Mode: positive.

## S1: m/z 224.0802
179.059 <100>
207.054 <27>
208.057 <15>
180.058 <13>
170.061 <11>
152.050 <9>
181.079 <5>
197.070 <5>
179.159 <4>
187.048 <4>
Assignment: Tentatively phenazine-1-carboxamide, NC(=O)c1cccc2nc3ccccc3nc12 (C13H9N3O, [M+H]+). This scan alone may not settle the call. Retention time: 3.1 min.
Fragment ions: m/z 152.050 C11H6N+ (loss of C2H4N2O) | m/z 170.061 C11H8NO+ (loss of C2H2N2) | m/z 179.059 C12H7N2+ (loss of CH3NO) | m/z 197.070 C12H9N2O+ (loss of HCN) | m/z 207.054 C13H7N2O+ (loss of NH3)
Chance of each structure for C13H9N3O [M+H]+: phenazine-1-carboxamide, NC(=O)c1cccc2nc3ccccc3nc12 0.67 | other 0.33

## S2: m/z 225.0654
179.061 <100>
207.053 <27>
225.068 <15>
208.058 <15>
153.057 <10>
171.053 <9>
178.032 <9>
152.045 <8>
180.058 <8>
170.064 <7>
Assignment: Tentatively phenazine-1-carboxylic acid, O=C(O)c1cccc2nc3ccccc3nc12 (C13H8N2O2, [M+H]+). This scan alone may not settle the call. Retention time: 3.2 min.
Fragment ions: m/z 179.061 C12H7N2+ (loss of CH2O2) | m/z 207.053 C13H7N2O+ (loss of H2O) | m/z 225.068 C13H9N2O2+ precursor
Chance of each structure for C13H8N2O2 [M+H]+: phenazine-1-carboxylic acid, O=C(O)c1cccc2nc3ccccc3nc12 0.69 | other 0.31

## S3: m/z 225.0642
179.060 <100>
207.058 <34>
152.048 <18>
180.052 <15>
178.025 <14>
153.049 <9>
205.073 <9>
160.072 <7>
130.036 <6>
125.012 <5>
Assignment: Tentatively phenazine-1-carboxylic acid, O=C(O)c1cccc2nc3ccccc3nc12 (C13H8N2O2, [M+H]+). This scan alone may not settle the call. Retention time: 3.3 min.
Fragment ions: m/z 152.048 C11H6N+ (loss of C2H3NO2) | m/z 179.060 C12H7N2+ (loss of CH2O2)
Chance of each structure for C13H8N2O2 [M+H]+: phenazine-1-carboxylic acid, O=C(O)c1cccc2nc3ccccc3nc12 0.56 | other 0.44

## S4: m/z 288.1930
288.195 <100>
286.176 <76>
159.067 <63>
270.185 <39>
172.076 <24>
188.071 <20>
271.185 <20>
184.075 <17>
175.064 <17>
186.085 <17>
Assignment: Best ion formula, uncertain: C18H26NO2+. Retention time: 3.6 min.

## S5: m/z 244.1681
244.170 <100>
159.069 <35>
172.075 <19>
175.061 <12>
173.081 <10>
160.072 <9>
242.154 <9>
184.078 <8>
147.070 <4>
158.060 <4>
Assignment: Likely HHQ, CCCCCCCc1cc(=O)c2ccccc2[nH]1 (C16H21NO, [M+H]+). Retention time: 3.8 min.

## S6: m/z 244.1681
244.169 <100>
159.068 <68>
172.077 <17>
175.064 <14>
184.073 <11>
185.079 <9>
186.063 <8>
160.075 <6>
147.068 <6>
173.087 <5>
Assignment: Likely HHQ, CCCCCCCc1cc(=O)c2ccccc2[nH]1 (C16H21NO, [M+H]+). Class: Quinolines and derivatives. Retention time: 3.9 min.
Fragment ions: m/z 160.075 C10H10NO+ (loss of C6H12) | m/z 172.077 C11H10NO+ (loss of C5H12) | m/z 244.169 C16H22NO+ precursor
Chance of each structure for C16H21NO [M+H]+: HHQ, CCCCCCCc1cc(=O)c2ccccc2[nH]1 0.83 | other 0.17

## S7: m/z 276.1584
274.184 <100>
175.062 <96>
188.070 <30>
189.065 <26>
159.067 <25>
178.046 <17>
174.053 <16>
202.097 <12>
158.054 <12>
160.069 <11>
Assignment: Best ion formula, uncertain: C16H22NO3+. Retention time: 3.9 min.
Fragment ions: m/z 174.053 C10H8NO2+ | m/z 188.070 C11H10NO2+ (loss of C5H12O)

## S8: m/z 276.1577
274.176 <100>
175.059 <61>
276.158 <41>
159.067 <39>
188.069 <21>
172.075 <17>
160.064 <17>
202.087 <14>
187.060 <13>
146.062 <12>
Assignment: Best ion formula, uncertain: C16H22NO3+. This scan alone may not settle the call. Much of the strong signal is not assigned to this ion. Retention time: 3.9 min.

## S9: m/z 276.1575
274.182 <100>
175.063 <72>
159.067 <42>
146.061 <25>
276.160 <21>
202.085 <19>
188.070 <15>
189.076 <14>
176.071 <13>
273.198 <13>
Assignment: The ion is C16H22NO3+. Class: Quinolines and derivatives. Retention time: 4.1 min.
Fragment ions: m/z 146.061 C9H8NO+ | m/z 176.071 C10H10NO2+ | m/z 188.070 C11H10NO2+ (loss of C5H12O) | m/z 202.085 C12H12NO2+ (loss of C4H10O) | m/z 276.160 C16H22NO3+ precursor
Chance of each structure: 1-hydroxy-2-(7-hydroxyheptyl)quinolin-1-ium-4-ol, OCCCCCCCc1cc(O)c2ccccc2[n+]1O as [M+H]+ 0.30 | 2-heptyl-1,3-dihydroxyquinolin-4-one, CCCCCCCc1c(O)c(=O)c2ccccc2n1O as [M+H]+ 0.12 | 3-hydroxy-2-(7-hydroxyheptyl)-1H-quinolin-4-one, OCCCCCCCc1nc2ccccc2c(O)c1O as [M+H]+ (in silico) 0.06 | other 0.52

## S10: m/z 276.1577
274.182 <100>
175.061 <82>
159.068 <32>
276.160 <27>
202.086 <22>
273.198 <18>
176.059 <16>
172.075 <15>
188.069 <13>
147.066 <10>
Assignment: The ion is C16H22NO3+. Class: Quinolines and derivatives. Retention time: 4.2 min.
Fragment ions: m/z 172.075 C11H10NO+ | m/z 188.069 C11H10NO2+ (loss of C5H12O) | m/z 202.086 C12H12NO2+ (loss of C4H10O) | m/z 276.160 C16H22NO3+ precursor
Chance of each structure: 1-hydroxy-2-(7-hydroxyheptyl)quinolin-1-ium-4-ol, OCCCCCCCc1cc(O)c2ccccc2[n+]1O as [M+H]+ 0.30 | 2-heptyl-1,3-dihydroxyquinolin-4-one, CCCCCCCc1c(O)c(=O)c2ccccc2n1O as [M+H]+ 0.12 | 3-hydroxy-2-(7-hydroxyheptyl)-1H-quinolin-4-one, OCCCCCCCc1nc2ccccc2c(O)c1O as [M+H]+ (in silico) 0.06 | other 0.52

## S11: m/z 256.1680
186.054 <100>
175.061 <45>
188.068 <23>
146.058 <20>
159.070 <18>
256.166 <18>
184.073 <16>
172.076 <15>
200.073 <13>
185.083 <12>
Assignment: Likely calcium adduct ion: CaC13H28O2+. Retention time: 4.2 min.

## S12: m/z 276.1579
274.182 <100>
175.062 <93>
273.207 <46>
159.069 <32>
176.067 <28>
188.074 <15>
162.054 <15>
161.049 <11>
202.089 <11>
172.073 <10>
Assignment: The ion is C16H22NO3+. Much of the strong signal is not assigned to this ion. Retention time: 4.2 min.

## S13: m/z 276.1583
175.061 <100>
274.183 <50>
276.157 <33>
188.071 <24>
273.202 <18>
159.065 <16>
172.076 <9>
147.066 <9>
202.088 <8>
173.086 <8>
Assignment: C16H22NO3+; most likely C16H21NO3 as [M+H]+. No structure assigned. Class: Quinolines and derivatives. This scan alone may not settle the call. Retention time: 4.2 min.
Fragment ions: m/z 172.076 C11H10NO+ | m/z 188.071 C11H10NO2+ (loss of C5H12O) | m/z 202.088 C12H12NO2+ (loss of C4H10O) | m/z 276.157 C16H22NO3+ precursor
Chance of each structure: 2-heptyl-1,3-dihydroxyquinolin-4-one, CCCCCCCc1c(O)c(=O)c2ccccc2n1O as [M+H]+ 0.11 | 1-hydroxy-2-(7-hydroxyheptyl)quinolin-1-ium-4-ol, OCCCCCCCc1cc(O)c2ccccc2[n+]1O as [M+H]+ 0.09 | 3-hydroxy-2-(7-hydroxyheptyl)-1H-quinolin-4-one, OCCCCCCCc1nc2ccccc2c(O)c1O as [M+H]+ (in silico) 0.09 | other 0.71

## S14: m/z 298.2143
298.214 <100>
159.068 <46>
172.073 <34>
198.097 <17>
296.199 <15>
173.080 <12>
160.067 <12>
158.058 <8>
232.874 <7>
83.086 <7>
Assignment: C20H28NO+; most likely C20H27NO as [M+H]+. No structure assigned. Retention time: 4.3 min.

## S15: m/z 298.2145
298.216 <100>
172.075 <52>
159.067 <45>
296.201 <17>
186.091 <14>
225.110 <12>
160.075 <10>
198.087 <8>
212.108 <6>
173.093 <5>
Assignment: C20H28NO+; most likely C20H27NO as [M+H]+. No structure assigned. Class: Quinolines and derivatives. Retention time: 4.3 min.
Fragment ions: m/z 160.075 C10H10NO+ | m/z 172.075 C11H10NO+ | m/z 186.091 C12H12NO+ | m/z 212.108 C14H14NO+ (loss of C6H14) | m/z 298.216 C20H28NO+ precursor
Chance of each structure for C20H27NO [M+H]+: 2-[(Z)-undec-4-enyl]-1H-quinolin-4-one, CCCCCCC=CCCCc1cc(=O)c2ccccc2[nH]1 0.12 | 3-ethyl-2-non-1-enyl-1H-quinolin-4-one, CCCCCCCC=Cc1[nH]c2ccccc2c(=O)c1CC 0.06 | 2-undec-3-enyl-1H-quinolin-4-one, CCCCCCCC=CCCc1cc(=O)c2ccccc2[nH]1 0.03 | 2-dec-2-enyl-3-methyl-1H-quinolin-4-one, CCCCCCCC=CCc1[nH]c2ccccc2c(=O)c1C (in silico) 0.03 | other 0.76

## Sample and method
Organism or sample type: Pseudomonas aeruginosa
Acquired on: microTOF LC
This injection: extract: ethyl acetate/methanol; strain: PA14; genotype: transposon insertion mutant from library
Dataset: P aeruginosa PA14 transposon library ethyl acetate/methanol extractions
